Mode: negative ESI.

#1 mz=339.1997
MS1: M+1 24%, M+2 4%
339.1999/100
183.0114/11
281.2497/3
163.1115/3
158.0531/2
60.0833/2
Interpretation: Ranked ion formulas (unconfirmed): C19H31O3S- (36% of fragment height). RT 2.5 min. Collision energy 32.5.

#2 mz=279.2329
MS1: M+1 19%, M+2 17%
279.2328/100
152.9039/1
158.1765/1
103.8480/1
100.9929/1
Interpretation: Best ion formula, uncertain: C18H31O2-. May be an in-source fragment. RT 2.5 min. Collision energy 32.5.

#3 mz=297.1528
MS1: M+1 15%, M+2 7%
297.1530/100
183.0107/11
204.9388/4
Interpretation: Ion C16H25O3S-, likely [M-H]- of C16H26O3S; structure open. Likely class: Benzene and substituted derivatives. This scan alone may not settle the call. (p = 0.91). RT 2.5 min. Collision energy 32.5.
Structure candidates for C16H26O3S [M-H]-, most likely first: 4-decan-3-ylbenzenesulfonic acid, CCCCCCCC(CC)c1ccc(S(=O)(=O)O)cc1: 7% | 4-decan-2-ylbenzenesulfonic acid, CCCCCCCCC(C)c1ccc(S(=O)(=O)O)cc1: 3% | none of these: 90%

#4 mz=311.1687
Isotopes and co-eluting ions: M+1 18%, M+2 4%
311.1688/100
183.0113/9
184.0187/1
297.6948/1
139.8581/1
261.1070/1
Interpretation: Ion C17H27O3S-, likely [M-H]- of C17H28O3S; structure open. (p = 0.81). RT 2.6 min. Collision energy 32.5.
Structure candidates for C17H28O3S [M-H]-, most likely first: 4-undecan-3-ylbenzenesulfonic acid, CCCCCCCCC(CC)c1ccc(S(=O)(=O)O)cc1: 22% | 4-undecylbenzenesulfonic acid, CCCCCCCCCCCc1ccc(S(=O)(=O)O)cc1: 10% | C11-LAS, CCCCCCC(CCCC)c1ccc(S(=O)(=O)O)cc1: 4% | 4-undecan-2-ylbenzenesulfonic acid, CCCCCCCCCC(C)c1ccc(S(=O)(=O)O)cc1: 4% | none of these: 60%

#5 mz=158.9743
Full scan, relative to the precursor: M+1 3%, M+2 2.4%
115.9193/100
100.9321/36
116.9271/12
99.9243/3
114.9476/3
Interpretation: Reads as inorganic or metal-containing ion. (p = 0.80). RT 2.6 min. Collision energy 32.5.

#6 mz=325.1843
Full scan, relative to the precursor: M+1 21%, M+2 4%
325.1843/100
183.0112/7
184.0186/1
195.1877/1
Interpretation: [M-H]- of C18H30O3S; a weak lead is Dodecylbenzenesulfonic acid, CCCCCCCCCCCCc1ccc(S(=O)(=O)O)cc1 or something close to it. Likely class: Benzene and substituted derivatives. (p = 0.57). RT 2.6 min. Collision energy 32.5.
Structure candidates for C18H30O3S [M-H]-, most likely first: Dodecylbenzenesulfonic acid, CCCCCCCCCCCCc1ccc(S(=O)(=O)O)cc1: 32% | 4-dodecan-3-ylbenzenesulfonic acid, CCCCCCCCCC(CC)c1ccc(S(=O)(=O)O)cc1: 13% | 2-dodecylbenzenesulfonic acid, CCCCCCCCCCCCc1ccccc1S(=O)(=O)O: 8% | 4-(4,6,8-trimethylnonan-2-yl)benzenesulfonic acid, CC(C)CC(C)CC(C)CC(C)c1ccc(S(=O)(=O)O)cc1: 5% | none of these: 42%

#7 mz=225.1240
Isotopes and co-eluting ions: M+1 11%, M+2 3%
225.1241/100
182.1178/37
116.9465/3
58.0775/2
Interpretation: Best ion formula, uncertain: C11H17N2O3-. (p = 0.51). RT 2.6 min. Collision energy 32.5.
Structure candidates for C11H18N2O3 [M-H]-, most likely first: pentobarbital, CCCC(C)C1(CC)C(=O)NC(=O)NC1=O: 27% | none of these: 73%

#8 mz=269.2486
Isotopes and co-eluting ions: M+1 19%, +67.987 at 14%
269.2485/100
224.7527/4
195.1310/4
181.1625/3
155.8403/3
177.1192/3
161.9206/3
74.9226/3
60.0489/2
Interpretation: Best ion formula, uncertain: C17H33O2-. RT 2.6 min. Collision energy 32.5.

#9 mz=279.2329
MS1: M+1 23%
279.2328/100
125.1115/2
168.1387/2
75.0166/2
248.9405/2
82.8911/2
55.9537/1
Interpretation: Best ion formula, uncertain: C18H31O2-. RT 2.7 min. Collision energy 32.5.

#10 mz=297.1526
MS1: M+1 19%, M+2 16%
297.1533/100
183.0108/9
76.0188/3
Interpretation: Ion C16H25O3S-, likely [M-H]- of C16H26O3S; structure open. This scan alone may not settle the call. (p = 0.91). RT 2.7 min. Collision energy 32.5.
Structure candidates for C16H26O3S [M-H]-, most likely first: 4-decan-3-ylbenzenesulfonic acid, CCCCCCCC(CC)c1ccc(S(=O)(=O)O)cc1: 7% | 4-decan-2-ylbenzenesulfonic acid, CCCCCCCCC(C)c1ccc(S(=O)(=O)O)cc1: 3% | none of these: 90%

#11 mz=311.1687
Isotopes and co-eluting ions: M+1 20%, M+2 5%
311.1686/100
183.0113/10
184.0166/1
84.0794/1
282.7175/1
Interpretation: [M-H]- of C17H28O3S; probably C11-LAS, CCCCCCC(CCCC)c1ccc(S(=O)(=O)O)cc1 or a near isomer. Likely class: Benzene and substituted derivatives. (p = 0.77). RT 2.7 min. Collision energy 32.5.
Structure candidates for C17H28O3S [M-H]-, most likely first: C11-LAS, CCCCCCC(CCCC)c1ccc(S(=O)(=O)O)cc1: 35% | 4-undecan-3-ylbenzenesulfonic acid, CCCCCCCCC(CC)c1ccc(S(=O)(=O)O)cc1: 20% | 4-undecylbenzenesulfonic acid, CCCCCCCCCCCc1ccc(S(=O)(=O)O)cc1: 9% | 4-undecan-2-ylbenzenesulfonic acid, CCCCCCCCCC(C)c1ccc(S(=O)(=O)O)cc1: 5% | none of these: 31%

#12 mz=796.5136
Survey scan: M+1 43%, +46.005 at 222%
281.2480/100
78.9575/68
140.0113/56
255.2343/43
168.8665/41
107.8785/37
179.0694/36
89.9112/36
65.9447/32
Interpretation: Assigned ions: 281.2480 C18H33O2-, 140.0113 C2H7NO4P-. Tentatively the lipid PE 38:5;O2 (C43H76NO10P, [M-H]-). RT 2.7 min. Collision energy 32.5.

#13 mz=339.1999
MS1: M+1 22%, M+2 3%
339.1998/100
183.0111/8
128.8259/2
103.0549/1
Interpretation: Main product ions: 183.0111 C8H7O3S-, 103.0549 C8H7-. Best ion formula, uncertain: C19H31O3S-. (p = 0.53). RT 2.8 min. Collision energy 32.5.
Structure candidates for C19H32O3S [M-H]-, most likely first: 4-tridecan-3-ylbenzenesulfonic acid, CCCCCCCCCCC(CC)c1ccc(S(=O)(=O)O)cc1: 11% | none of these: 89%

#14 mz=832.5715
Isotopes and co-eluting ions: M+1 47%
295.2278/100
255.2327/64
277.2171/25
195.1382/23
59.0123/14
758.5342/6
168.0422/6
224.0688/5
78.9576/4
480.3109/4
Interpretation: Main product ions: 295.2278 C18H31O3-, 277.2171 C18H29O2-, 255.2327 C16H31O2-, 195.1382 C12H19O2-. Tentatively the lipid PC 34:2;O (C42H80NO9P, [M+CH3COO]-). (p = 0.61). RT 2.8 min. Collision energy 32.5.

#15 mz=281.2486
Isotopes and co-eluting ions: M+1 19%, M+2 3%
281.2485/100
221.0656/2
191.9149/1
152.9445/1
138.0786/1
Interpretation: Composition C18H33O2-; not identified further. May be an in-source fragment. RT 2.8 min. Collision energy 32.5.

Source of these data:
Organism: Homo sapiens
Instrument: Thermo Q Exactive Orbitrap
Clinical group: healthy control
Extract: methanol
Material: whole blood
Method: reversed-phase C18, negative mode
This injection: sample source: Whole blood; chromatography: Reversed phase; Phenomenex Kinetex C18 (30 x 2.1mm,1.7um)
Dataset: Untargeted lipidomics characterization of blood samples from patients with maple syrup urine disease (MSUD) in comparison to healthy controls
